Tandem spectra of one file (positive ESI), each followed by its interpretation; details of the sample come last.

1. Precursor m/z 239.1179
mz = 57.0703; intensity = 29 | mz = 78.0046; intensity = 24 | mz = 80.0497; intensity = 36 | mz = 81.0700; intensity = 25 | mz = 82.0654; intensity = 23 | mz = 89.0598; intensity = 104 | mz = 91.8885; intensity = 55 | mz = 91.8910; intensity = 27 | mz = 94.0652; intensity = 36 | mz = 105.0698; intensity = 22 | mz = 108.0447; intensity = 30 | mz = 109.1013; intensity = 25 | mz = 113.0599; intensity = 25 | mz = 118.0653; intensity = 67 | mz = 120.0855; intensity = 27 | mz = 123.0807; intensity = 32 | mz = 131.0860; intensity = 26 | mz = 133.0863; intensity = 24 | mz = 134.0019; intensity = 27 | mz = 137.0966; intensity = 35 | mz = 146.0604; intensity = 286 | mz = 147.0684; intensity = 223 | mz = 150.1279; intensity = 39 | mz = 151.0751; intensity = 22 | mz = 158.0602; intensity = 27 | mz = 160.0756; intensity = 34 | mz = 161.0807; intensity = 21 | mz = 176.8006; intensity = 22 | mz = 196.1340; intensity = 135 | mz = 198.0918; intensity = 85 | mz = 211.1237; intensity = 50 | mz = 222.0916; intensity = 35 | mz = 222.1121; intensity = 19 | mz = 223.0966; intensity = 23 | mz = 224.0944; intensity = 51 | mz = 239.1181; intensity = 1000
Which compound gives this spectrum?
C15H15N2O+; most likely C15H14N2O as [M+H]+. No structure assigned. Elutes at 3.2 min.
Assigned peaks: 239.1181 = C15H15N2O+ (precursor); 224.0944 = C14H12N2O+•; 222.0916 = C15H12NO+ loss of NH3; 211.1237 = C14H15N2+ loss of CO; 198.0918 = C13H12NO+ loss of C2H3N; 160.0756 = C10H10NO+ loss of C5H5N; 158.0602 = C10H8NO+ loss of C5H7N; 147.0684 = C9H9NO+•; 146.0604 = C9H8NO+ loss of C6H7N; 131.0860 = C10H11+ loss of C5H4N2O; 123.0807 = C8H11O+ loss of C7H4N2; 118.0653 = C8H8N+ loss of C7H7NO; 108.0447 = C6H6NO+ loss of C9H9N; 105.0698 = C8H9+ loss of C7H6N2O; 94.0652 = C6H8N+ loss of C9H7NO; 82.0654 = C5H8N+ loss of C10H7NO; 81.0700 = C6H9+ loss of C9H6N2O; 80.0497 = C5H6N+ loss of C10H9NO; 57.0703 = C4H9+ loss of C11H6N2O
Structure candidates for C15H14N2O [M+H]+, most likely first: 1-methyl-3-(pyridin-4-ylmethyl)-3H-indol-2-one, CN1C(=O)C(Cc2ccncc2)c2ccccc21, p=0.10; 1-methyl-3-(pyridin-3-ylmethyl)-3H-indol-2-one, CN1C(=O)C(Cc2cccnc2)c2ccccc21, p=0.03; none of these, p=0.87

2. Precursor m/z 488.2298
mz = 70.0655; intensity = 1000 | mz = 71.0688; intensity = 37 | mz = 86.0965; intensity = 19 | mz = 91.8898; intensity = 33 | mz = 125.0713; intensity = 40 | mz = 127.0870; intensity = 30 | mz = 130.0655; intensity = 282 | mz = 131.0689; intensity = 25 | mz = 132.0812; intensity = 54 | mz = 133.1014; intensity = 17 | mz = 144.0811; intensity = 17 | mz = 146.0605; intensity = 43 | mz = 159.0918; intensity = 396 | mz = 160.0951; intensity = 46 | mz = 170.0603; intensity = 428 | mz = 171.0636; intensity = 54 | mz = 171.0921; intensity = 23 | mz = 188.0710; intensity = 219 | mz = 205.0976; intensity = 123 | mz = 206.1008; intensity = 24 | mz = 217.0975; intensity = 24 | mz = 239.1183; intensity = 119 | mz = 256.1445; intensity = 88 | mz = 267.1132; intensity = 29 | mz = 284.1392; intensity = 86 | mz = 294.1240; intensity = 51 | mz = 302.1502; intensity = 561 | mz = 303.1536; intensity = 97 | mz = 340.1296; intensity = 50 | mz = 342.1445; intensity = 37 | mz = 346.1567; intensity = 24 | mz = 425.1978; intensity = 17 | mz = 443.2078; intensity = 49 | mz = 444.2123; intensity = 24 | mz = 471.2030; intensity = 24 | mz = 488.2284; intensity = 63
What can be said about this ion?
[M+H]+ of C27H29N5O4; probably NC(Cc1c[nH]c2ccccc12)C(=O)N1CCCC1C(=O)NC(Cc1c[nH]c2ccccc12)C(=O)O or a near isomer. Elutes at 3.2 min.
Assigned peaks: 488.2284 = C27H30N5O4+ (precursor); 443.2078 = C26H27N4O3+ loss of CH3NO; 340.1296 = C18H18N3O4+ loss of C9H12N2; 302.1502 = C16H20N3O3+ loss of C11H10N2O; 294.1240 = C17H16N3O2+ loss of C10H14N2O2; 284.1392 = C16H18N3O2+; 256.1445 = C15H18N3O+; 239.1183 = C15H15N2O+; 205.0976 = C11H13N2O2+; 188.0710 = C11H10NO2+; 170.0603 = C11H8NO+; 159.0918 = C10H11N2+; 146.0605 = C9H8NO+; 132.0812 = C9H10N+; 130.0655 = C9H8N+; 125.0713 = C6H9N2O+; 70.0655 = C4H8N+
Structure candidates for C27H29N5O4 [M+H]+, most likely first: NC(Cc1c[nH]c2ccccc12)C(=O)N1CCCC1C(=O)NC(Cc1c[nH]c2ccccc12)C(=O)O, p=0.73; none of these, p=0.27

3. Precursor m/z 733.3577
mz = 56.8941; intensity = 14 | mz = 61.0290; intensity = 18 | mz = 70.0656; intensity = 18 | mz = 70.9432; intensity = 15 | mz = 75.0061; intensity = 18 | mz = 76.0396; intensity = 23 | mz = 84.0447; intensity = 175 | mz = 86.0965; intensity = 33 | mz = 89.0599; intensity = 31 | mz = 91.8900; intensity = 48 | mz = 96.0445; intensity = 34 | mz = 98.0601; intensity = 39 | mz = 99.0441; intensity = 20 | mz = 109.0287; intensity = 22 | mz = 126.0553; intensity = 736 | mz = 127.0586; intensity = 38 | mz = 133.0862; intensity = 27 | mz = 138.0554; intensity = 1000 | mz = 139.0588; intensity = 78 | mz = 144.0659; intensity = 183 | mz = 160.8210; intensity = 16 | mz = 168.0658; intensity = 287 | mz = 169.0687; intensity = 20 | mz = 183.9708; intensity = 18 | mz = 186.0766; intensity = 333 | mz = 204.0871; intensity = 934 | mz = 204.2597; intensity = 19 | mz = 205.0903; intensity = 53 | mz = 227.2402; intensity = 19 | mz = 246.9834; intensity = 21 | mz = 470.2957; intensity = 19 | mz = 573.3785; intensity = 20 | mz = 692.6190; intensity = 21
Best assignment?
By mass alone: 168.0658 C8H10NO3+, 144.0659 C6H10NO3+, 138.0554 C7H8NO2+, 126.0553 C6H8NO2+, 84.0447 C4H6NO+. Often a marker: 84.0447 (glutamate or glutamine fragment); isomers are possible. No confident formula. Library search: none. Elutes at 3.3 min.

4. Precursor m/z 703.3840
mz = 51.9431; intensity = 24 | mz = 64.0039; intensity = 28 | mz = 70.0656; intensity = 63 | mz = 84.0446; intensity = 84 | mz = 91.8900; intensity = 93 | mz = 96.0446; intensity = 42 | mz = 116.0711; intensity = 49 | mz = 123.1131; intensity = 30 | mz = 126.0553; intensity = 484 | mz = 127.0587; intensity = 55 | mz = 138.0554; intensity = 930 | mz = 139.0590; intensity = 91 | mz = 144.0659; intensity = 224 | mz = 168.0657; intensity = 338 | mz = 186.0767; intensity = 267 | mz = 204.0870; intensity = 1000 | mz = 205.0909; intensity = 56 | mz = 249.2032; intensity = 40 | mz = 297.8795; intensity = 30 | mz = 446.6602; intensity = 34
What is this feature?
Tentatively CC(=O)NC1C(OC2CCC3(C)C(C2)CC(O)C2C3CCC3(C)C(C(C)CCC(=O)NCCS(=O)(=O)O)CCC23)OC(CO)C(O)C1O or a related isomer (C34H58N2O11S, [M+H]+). Class: Steroids and steroid derivatives. Elutes at 3.3 min.
Assigned peaks: 204.0870 = C8H14NO5+; 186.0767 = C8H12NO4+; 168.0657 = C8H10NO3+; 144.0659 = C6H10NO3+; 138.0554 = C7H8NO2+; 126.0553 = C6H8NO2+; 116.0711 = C5H10NO2+; 96.0446 = C5H6NO+; 84.0446 = C4H6NO+; 70.0656 = C4H8N+
Structure candidates for C34H58N2O11S [M+H]+, most likely first: CC(=O)NC1C(OC2CCC3(C)C(C2)CC(O)C2C3CCC3(C)C(C(C)CCC(=O)NCCS(=O)(=O)O)CCC23)OC(CO)C(O)C1O, p=0.36; CC(=O)NC1C(OC2CCC3(C)C(CCC4C3CC(O)C3(C)C(C(C)CCC(=O)NCCS(=O)(=O)O)CCC43)C2)OC(CO)C(O)C1O, p=0.10; CC(=O)NC1C(OC2CC3CC(O)CCC3(C)C3CCC4(C)C(C(C)CCC(=O)NCCS(=O)(=O)O)CCC4C23)OC(CO)C(O)C1O (in silico), p=0.05; none of these, p=0.49

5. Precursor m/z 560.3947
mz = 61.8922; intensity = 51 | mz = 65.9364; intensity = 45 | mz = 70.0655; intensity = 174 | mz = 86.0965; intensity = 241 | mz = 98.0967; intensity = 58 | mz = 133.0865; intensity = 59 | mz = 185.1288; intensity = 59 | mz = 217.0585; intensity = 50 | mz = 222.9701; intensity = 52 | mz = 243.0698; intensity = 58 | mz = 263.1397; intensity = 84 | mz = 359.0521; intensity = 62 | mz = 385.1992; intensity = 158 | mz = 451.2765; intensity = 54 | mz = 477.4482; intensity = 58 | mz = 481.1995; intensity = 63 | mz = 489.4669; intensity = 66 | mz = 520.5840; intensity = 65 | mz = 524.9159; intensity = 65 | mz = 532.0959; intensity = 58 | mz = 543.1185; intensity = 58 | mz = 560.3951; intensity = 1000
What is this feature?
Composition C33H54NO6+; not identified further. This ion alone may not settle the call. Elutes at 3.3 min.

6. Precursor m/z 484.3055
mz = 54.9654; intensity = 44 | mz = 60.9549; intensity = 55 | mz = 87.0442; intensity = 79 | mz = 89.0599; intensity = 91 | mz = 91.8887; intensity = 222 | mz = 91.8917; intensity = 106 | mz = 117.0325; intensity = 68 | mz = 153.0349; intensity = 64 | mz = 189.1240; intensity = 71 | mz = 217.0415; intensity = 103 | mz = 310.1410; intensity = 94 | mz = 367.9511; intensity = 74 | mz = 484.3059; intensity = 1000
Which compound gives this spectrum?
By mass alone: 89.0599 C4H9O2+, 87.0442 C4H7O2+. Often a marker: 89.0599 (polyethylene glycol unit); isomers are possible. No confident formula. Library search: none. Elutes at 3.3 min.

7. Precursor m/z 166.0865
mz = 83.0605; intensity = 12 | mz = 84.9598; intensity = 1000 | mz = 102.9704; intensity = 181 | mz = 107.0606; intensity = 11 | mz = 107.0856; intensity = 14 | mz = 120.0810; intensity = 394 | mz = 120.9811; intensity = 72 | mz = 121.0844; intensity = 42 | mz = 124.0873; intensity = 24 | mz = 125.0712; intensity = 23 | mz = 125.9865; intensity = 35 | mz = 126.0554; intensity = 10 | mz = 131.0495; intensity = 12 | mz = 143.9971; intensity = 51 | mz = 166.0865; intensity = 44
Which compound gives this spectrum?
Composition C9H12NO2+; not identified further. Much of the strong signal is not assigned to this ion. Elutes at 3.3 min.

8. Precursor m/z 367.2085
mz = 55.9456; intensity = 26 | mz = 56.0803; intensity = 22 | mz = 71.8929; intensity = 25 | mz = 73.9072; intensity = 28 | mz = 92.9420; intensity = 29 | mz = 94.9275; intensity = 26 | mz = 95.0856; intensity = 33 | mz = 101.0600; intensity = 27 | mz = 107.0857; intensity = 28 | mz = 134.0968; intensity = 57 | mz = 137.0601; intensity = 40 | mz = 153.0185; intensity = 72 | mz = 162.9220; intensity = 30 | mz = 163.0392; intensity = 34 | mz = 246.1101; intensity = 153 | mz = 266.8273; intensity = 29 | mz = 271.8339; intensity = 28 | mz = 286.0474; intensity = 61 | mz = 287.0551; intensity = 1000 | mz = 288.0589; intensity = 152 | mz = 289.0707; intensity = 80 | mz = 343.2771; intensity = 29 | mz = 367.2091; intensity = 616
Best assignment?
Tentative composition C18H32NaO6+. This scan alone may not settle the call. Much of the strong signal is not assigned to this ion. Elutes at 3.3 min.

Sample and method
Organism: Homo sapiens
Acquired on: Q Exactive
Preparation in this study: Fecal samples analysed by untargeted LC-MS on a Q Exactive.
Clinical group: inflammatory bowel disease
Material: feces
Title: IBD Stool Samples Metabolomics
Keywords: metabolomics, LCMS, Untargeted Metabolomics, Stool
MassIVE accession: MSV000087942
